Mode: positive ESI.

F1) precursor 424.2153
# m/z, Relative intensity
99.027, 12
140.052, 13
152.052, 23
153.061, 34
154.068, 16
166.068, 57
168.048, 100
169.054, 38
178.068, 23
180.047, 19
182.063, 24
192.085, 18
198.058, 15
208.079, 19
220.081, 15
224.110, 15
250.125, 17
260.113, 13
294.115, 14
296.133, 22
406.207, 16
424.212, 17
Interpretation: Ion formula probably C22H34NO5S+. This ion alone may not settle the call. Observed at 9.2 min.
Assigned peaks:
  424.212: precursor
  406.207: C22H32NO4S+ loss of H2O
  296.133: C15H22NO3S+
  294.115: C15H20NO3S+
  250.125: C14H20NOS+
  198.058: C9H12NO2S+
  192.085: C11H14NS+
  182.063: C9H12NOS+
  180.047: C9H10NOS+
  169.054: C8H11NOS+•
  99.027: C5H7S+

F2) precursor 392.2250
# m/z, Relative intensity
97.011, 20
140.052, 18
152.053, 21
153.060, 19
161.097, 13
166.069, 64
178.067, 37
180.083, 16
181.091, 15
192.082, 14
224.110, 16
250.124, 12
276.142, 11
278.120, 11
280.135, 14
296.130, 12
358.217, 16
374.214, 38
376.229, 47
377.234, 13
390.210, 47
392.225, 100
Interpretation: Ion formula probably C22H34NO3S+. Observed at 9.3 min.
Assigned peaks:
  392.225: precursor
  374.214: C22H32NO2S+ loss of H2O
  296.130: C15H22NO3S+ loss of C7H12
  280.135: C15H22NO2S+
  278.120: C15H20NO2S+
  276.142: C16H22NOS+
  250.124: C14H20NOS+
  181.091: C10H15NS+•
  161.097: C11H13O+
  97.011: C5H5S+

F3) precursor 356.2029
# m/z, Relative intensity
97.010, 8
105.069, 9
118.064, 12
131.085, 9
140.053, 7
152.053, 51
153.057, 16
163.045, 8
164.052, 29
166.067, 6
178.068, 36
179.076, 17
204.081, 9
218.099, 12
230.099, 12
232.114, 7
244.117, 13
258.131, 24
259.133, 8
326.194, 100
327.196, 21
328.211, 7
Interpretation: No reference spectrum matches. No formula scored well. Small ions: 131.085 C10H11+, 105.069 C8H9+. Observed at 9.4 min.

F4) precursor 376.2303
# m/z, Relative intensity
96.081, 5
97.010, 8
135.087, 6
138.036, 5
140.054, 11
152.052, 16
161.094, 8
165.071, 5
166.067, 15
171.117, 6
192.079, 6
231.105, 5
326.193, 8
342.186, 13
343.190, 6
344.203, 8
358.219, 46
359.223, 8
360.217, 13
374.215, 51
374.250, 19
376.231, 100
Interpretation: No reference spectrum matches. No formula scored well. Mass differences fit H2O to 358.219, CH4O to 344.203. Small ions: 171.117 C13H15+, 96.081 C6H10N+. Observed at 9.4 min.

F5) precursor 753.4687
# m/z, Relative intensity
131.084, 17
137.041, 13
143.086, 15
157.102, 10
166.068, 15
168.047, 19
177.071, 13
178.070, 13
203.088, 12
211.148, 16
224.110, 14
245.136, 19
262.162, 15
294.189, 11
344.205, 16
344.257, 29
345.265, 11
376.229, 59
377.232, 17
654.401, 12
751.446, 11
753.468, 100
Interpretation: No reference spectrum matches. No formula scored well. Small ions: 157.102 C12H13+, 143.086 C11H11+. Observed at 9.4 min.

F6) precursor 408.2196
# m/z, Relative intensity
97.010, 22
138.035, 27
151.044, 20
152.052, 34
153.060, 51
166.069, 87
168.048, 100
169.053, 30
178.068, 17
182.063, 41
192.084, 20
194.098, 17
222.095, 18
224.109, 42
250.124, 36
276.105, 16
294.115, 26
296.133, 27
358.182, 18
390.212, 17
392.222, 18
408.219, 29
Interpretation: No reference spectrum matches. Formula candidates: C22H34NO4S+ (score 0.74, explains 96%). Top candidate: [M+H]+ of C22H33NO4S. If C22H34NO4S+: assigned ions: 390.212 C22H32NO3S+, 358.182 C21H28NO2S+, 296.133 C15H22NO3S+, 294.115 C15H20NO3S+, 276.105 C15H18NO2S+, 250.124 C14H20NOS+, 222.095 C12H16NOS+, 192.084 C11H14NS+, 182.063 C9H12NOS+, 97.010 C5H5S+. Observed at 9.5 min.

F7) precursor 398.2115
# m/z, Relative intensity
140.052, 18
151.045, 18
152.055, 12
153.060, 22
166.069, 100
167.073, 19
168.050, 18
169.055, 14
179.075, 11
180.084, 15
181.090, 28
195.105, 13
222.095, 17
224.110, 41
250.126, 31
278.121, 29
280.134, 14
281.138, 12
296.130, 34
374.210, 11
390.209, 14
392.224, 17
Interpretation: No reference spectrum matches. Formula candidates: C19H32N3O4S+ (score 0.10, explains 79%). Observed at 9.6 min.

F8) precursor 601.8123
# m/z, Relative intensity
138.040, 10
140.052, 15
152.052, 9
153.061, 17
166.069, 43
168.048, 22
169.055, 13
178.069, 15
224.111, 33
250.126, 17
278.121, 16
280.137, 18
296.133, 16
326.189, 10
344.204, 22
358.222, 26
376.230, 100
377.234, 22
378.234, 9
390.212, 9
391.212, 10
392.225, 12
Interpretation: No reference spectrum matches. No formula scored well. Observed at 9.7 min.

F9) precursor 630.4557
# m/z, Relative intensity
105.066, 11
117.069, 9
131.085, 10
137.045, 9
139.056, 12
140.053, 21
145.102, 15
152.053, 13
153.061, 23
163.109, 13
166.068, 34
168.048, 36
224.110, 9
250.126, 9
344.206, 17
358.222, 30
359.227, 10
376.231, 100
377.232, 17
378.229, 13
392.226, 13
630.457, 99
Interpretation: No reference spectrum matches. No formula scored well. Small ions: 145.102 C11H13+, 131.085 C10H11+, 117.069 C9H9+. Observed at 9.8 min.

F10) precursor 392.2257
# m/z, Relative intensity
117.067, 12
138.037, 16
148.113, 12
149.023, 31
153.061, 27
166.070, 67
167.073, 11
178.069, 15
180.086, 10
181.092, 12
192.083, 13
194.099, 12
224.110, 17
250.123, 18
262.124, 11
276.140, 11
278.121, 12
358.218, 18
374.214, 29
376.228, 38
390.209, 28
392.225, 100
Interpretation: Ion formula probably C22H34NO3S+. Observed at 9.8 min.
Assigned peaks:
  392.225: precursor
  374.214: C22H32NO2S+ loss of H2O
  278.121: C15H20NO2S+
  276.140: C16H22NOS+
  194.099: C11H16NS+
  192.083: C11H14NS+
  181.092: C10H15NS+•
  149.023: C8H5O3+
  148.113: C10H14N+

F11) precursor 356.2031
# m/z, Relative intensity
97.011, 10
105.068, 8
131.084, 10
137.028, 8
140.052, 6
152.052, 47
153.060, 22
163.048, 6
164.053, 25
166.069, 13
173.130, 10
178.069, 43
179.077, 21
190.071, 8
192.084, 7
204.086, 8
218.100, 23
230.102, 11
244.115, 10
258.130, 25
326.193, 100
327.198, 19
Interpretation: Ion formula probably C22H30NOS+. May be an in-source fragment. Observed at 9.8 min.
Assigned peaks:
  326.193: C21H28NS+ loss of CH2O
  258.130: C16H20NS+ loss of C6H10O
  244.115: C15H18NS+
  218.100: C13H16NS+
  192.084: C11H14NS+
  179.077: C10H13NS+•
  164.053: C9H10NS+
  97.011: C5H5S+

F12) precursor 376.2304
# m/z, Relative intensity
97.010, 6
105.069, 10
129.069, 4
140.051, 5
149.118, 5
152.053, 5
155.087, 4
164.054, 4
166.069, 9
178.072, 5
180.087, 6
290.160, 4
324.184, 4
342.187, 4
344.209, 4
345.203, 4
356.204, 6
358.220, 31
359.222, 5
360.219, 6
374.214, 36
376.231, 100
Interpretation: Ion formula probably C22H34NO2S+. This scan alone may not settle the call. Observed at 9.9 min.

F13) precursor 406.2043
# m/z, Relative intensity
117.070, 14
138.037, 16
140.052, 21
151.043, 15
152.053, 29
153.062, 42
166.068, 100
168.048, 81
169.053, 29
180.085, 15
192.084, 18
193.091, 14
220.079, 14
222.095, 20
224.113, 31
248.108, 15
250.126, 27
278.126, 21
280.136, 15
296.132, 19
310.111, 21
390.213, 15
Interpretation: C22H32NO4S+; most likely C22H31NO4S as [M+H]+. No structure assigned. Observed at 10.0 min.
Assigned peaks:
  310.111: C15H20NO4S+ loss of C7H12
  296.132: C15H22NO3S+
  280.136: C15H22NO2S+
  250.126: C14H20NOS+
  222.095: C12H16NOS+
  220.079: C12H14NOS+
  193.091: C11H15NS+•
  192.084: C11H14NS+
  151.043: C5H11O3S+
  117.070: C9H9+

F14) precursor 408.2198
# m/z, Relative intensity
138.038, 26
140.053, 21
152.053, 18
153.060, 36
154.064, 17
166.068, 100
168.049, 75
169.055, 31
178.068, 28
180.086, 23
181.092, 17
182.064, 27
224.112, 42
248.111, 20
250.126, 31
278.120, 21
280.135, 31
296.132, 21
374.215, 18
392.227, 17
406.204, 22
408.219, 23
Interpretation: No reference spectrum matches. Formula candidates: C22H34NO4S+ (score 0.77, explains 96%). Top candidate: [M+H]+ of C22H33NO4S. If C22H34NO4S+: fragments: 296.132 C15H22NO3S+, 280.135 C15H22NO2S+, 278.120 C15H20NO2S+, 250.126 C14H20NOS+, 248.111 C14H18NOS+, 182.064 C9H12NOS+. Observed at 10.0 min.

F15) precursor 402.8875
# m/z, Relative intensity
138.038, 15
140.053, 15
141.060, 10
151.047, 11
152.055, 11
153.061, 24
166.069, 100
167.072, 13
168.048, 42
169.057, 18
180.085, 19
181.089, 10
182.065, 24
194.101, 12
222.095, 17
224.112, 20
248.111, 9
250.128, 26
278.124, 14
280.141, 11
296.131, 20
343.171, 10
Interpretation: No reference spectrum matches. No formula scored well. Observed at 10.0 min.

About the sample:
Organism: Cyanobacteria
Mass spectrometer: maXis
Study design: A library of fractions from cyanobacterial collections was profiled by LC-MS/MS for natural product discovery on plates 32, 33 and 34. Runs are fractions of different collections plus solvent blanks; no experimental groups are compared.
Data set: Cyanobacteria Plate 32 33 34
